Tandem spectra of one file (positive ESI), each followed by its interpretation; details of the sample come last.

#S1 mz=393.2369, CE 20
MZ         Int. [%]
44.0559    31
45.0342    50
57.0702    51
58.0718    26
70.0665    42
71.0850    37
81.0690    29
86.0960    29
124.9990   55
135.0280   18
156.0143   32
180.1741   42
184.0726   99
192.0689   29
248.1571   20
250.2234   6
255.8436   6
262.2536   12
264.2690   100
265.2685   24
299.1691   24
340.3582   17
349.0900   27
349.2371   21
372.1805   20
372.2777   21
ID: Fragments with one fitting formula: 86.0960 C5H12N+, 81.0690 C6H9+, 71.0850 C5H11+, 57.0702 C4H9+. tR 766 s.

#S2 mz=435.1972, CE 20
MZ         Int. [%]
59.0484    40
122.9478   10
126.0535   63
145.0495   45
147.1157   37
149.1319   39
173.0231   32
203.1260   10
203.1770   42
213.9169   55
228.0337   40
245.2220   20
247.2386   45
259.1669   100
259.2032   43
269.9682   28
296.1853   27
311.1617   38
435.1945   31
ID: Losses from the precursor: C6H8O6 to 259.1669. Fragments with one fitting formula: 149.1319 C11H17+, 147.1157 C11H15+, 59.0484 C3H7O+. tR 768 s.

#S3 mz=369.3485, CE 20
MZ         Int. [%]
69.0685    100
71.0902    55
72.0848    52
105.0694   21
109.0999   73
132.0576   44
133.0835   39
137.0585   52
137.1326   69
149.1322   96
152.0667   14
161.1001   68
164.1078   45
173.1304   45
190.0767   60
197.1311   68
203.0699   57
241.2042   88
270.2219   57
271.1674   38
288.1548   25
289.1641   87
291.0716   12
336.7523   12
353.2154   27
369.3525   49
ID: Fragments with one fitting formula: 149.1322 C11H17+, 105.0694 C8H9+. tR 767 s.

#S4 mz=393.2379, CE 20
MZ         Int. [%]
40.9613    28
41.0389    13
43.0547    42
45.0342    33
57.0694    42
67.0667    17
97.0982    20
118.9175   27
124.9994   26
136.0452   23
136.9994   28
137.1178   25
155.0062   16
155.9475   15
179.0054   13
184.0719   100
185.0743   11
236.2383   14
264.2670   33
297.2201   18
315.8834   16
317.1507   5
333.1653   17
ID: Fragments with one fitting formula: 57.0694 C4H9+, 41.0389 C3H5+. The spectrum may be mixed. tR 765 s.

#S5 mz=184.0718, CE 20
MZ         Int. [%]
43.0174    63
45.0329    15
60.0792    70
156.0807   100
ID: Tentative composition C5H15NO4P+. Possibly formed in the source. tR 766 s.

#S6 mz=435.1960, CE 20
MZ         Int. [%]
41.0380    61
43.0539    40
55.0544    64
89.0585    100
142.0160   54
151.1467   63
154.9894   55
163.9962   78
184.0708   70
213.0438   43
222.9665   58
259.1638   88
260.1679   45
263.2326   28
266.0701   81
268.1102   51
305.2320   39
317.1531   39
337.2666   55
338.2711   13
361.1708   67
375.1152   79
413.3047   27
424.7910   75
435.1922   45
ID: Losses from the precursor: C6H8O6 to 259.1638. Fragments with one fitting formula: 55.0544 C4H7+, 43.0539 C3H7+, 41.0380 C3H5+. tR 767 s.

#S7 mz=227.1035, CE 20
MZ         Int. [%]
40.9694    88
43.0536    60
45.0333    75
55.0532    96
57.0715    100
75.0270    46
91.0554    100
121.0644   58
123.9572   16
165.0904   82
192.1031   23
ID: Fragments with one fitting formula: 121.0644 C8H9O+, 45.0333 C2H5O+, 43.0536 C3H7+. tR 767 s.

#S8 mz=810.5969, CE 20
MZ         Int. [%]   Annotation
60.0811    6          C3H10N+
86.0958    11         C5H12N+
98.9827    5
124.9980   6
184.0716   100        C9H12O4+•
185.0735   6
264.2692   5
626.5818   7
725.5806   4          C43H82O6P+ loss of C3H3NO2
808.5761   16
810.5939   12         C46H85NO8P+ (precursor)
ID: Likely the lipid PC 38:4 (C46H84NO8P, [M+H]+). (p = 0.74) The spectrum may be mixed. tR 768 s.

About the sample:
Organism or sample type: Homo sapiens
Mass spectrometer: Bruker TIMS tof MS
Sample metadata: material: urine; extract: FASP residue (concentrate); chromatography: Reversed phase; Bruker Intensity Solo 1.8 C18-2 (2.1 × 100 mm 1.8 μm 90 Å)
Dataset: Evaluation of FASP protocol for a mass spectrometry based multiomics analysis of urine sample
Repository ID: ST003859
